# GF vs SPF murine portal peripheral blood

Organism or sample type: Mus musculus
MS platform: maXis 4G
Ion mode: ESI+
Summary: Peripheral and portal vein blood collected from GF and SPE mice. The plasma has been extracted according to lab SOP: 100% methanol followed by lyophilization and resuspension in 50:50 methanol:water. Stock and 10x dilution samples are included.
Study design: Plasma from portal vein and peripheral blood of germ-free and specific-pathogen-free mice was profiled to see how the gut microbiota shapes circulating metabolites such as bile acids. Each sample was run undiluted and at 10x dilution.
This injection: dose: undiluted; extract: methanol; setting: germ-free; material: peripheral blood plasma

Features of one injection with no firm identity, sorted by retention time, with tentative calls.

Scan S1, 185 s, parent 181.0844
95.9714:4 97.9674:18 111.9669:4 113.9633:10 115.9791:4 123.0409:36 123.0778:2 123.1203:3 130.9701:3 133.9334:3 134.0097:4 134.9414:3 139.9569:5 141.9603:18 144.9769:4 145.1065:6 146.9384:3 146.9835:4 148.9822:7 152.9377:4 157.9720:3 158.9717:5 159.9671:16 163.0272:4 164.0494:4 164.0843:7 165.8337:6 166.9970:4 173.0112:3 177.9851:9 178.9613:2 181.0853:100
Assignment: Likely inorganic or metal-containing ion. A better scan would help confirm this. (p = 0.73)

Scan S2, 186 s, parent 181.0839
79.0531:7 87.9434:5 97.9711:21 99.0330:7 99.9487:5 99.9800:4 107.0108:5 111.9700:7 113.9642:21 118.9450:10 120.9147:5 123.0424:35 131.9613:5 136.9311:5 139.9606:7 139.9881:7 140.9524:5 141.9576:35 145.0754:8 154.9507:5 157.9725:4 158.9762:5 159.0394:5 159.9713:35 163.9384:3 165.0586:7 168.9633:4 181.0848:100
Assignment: Likely inorganic or metal-containing ion. A better scan would help confirm this. (p = 0.78)

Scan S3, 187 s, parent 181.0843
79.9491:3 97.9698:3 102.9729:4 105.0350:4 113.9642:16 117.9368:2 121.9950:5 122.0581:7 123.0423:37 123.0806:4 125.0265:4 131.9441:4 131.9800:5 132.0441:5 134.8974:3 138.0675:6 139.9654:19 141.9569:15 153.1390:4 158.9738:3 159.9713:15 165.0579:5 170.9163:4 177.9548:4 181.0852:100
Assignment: Likely inorganic or metal-containing ion. A better scan would help confirm this. (p = 0.73)

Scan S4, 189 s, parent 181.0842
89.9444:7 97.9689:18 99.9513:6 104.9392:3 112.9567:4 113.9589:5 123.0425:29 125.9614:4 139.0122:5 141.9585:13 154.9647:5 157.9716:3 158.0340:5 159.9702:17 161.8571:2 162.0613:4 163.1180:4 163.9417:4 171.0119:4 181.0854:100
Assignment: Likely inorganic or metal-containing ion. A better scan would help confirm this. (p = 0.74)

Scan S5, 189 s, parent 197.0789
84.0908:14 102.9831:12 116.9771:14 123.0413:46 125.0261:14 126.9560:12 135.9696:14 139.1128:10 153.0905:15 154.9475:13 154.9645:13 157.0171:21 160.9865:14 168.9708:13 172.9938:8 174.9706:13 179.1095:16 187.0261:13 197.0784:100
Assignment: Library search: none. Formula: undetermined. Precursor loses CO2 to 153.0905.

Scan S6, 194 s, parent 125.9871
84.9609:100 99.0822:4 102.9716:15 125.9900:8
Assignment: Reads as calcium adduct ion (CaC3H4NO2+). A better scan would help confirm this. (p = 0.65)

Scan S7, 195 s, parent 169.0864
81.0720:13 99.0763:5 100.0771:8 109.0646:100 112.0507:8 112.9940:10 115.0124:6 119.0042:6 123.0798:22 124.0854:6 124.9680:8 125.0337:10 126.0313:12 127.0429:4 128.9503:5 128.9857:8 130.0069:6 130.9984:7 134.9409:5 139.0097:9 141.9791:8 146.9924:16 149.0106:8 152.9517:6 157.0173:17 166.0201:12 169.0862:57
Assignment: Ion formula probably C9H13O3+. (p = 0.85).
Fragment ions: 169.0862: precursor; 126.0313: C6H6O3+•; 109.0646: C7H9O+ (C2H4O2 lost)

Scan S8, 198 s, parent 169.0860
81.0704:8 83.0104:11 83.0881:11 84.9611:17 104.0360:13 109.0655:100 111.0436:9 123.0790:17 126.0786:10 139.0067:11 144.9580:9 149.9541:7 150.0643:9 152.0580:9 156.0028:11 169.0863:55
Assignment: C9H13O3+; most likely C9H12O3 as [M+H]+. No structure assigned. (p = 0.74).
Candidates for C9H12O3 [M+H]+, with the chance of each: 2-(5-oxocyclopenten-1-yl)ethyl acetate, CC(=O)OCCC1=CCCC1=O (0.05); methyl 2-methyl-4-oxocyclohex-2-ene-1-carboxylate, COC(=O)C1CCC(=O)C=C1C (0.04); (1,5-dimethyl-4-oxocyclopent-2-en-1-yl) acetate, CC(=O)OC1(C)C=CC(=O)C1C (0.04); not listed (0.87)
Fragment ions: 169.0863: precursor; 109.0655: C7H9O+ (C2H4O2 lost); 81.0704: C6H9+ (C3H4O3 lost)

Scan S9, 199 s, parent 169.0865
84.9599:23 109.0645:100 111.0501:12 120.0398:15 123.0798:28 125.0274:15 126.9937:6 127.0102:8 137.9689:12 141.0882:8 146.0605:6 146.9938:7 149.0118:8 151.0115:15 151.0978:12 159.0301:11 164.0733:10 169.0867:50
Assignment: C9H13O3+; most likely C9H12O3 as [M+H]+. No structure assigned.

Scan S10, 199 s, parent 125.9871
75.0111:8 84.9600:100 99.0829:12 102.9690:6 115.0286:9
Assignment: Reads as calcium adduct ion (CaC3H4NO2+). A better scan would help confirm this. (p = 0.84)

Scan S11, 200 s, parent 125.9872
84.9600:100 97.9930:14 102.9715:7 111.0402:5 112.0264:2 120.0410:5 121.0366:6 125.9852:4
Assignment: Likely inorganic or metal-containing ion. (p = 0.80)

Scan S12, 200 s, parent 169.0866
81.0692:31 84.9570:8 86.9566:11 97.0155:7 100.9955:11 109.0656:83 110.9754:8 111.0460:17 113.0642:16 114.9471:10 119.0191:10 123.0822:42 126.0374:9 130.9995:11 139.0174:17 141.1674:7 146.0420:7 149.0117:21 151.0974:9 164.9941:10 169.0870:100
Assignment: The ion is C9H13O3+. A better scan would help confirm this.

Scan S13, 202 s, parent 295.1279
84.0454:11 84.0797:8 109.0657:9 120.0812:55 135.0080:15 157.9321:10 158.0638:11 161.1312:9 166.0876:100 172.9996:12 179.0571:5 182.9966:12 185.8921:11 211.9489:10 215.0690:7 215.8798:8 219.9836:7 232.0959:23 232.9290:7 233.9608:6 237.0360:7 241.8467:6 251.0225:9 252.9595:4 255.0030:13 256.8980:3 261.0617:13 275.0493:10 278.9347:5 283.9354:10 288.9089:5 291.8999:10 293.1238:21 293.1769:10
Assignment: [M+H]+ of C14H18N2O5; best candidate, uncertain: Glutamylphenylalanine, NC(CCC(=O)NC(Cc1ccccc1)C(=O)O)C(=O)O. Class: Carboxylic acids and derivatives. (p = 0.58).
Candidates for C14H18N2O5 [M+H]+, with the chance of each: Glutamylphenylalanine, NC(CCC(=O)NC(Cc1ccccc1)C(=O)O)C(=O)O (0.58); 4-amino-4-[(1-carboxy-2-phenylethyl)carbamoyl]butanoic acid, NC(CCC(=O)O)C(=O)NC(Cc1ccccc1)C(=O)O (0.06); not listed (0.36)
Fragment ions: 166.0876: C9H12NO2+; 120.0812: C8H10N+; 109.0657: C7H9O+; 84.0454: C4H6NO+

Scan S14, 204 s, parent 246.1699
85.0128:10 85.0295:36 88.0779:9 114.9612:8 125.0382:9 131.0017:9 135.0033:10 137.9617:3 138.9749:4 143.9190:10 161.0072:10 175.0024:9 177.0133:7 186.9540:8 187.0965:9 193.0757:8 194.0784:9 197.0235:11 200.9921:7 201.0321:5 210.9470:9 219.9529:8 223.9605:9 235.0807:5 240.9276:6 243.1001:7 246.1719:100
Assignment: Ion formula probably C12H24NO4+.

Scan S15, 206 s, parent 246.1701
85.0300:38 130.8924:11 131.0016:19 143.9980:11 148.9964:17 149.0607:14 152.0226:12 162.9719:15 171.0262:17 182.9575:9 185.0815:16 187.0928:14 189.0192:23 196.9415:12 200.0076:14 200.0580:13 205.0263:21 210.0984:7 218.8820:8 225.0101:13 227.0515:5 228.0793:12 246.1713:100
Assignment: Ion formula probably C12H24NO4+. A better scan would help confirm this. Much of the strong signal is not assigned to this ion.

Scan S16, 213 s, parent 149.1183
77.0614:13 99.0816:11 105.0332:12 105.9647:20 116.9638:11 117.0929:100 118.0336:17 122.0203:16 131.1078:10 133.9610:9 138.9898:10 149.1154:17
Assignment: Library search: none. Formula: undetermined. Precursor loses H2O to 131.1078, CH4O to 117.0929. By mass alone: 131.1078 C7H15O2+.
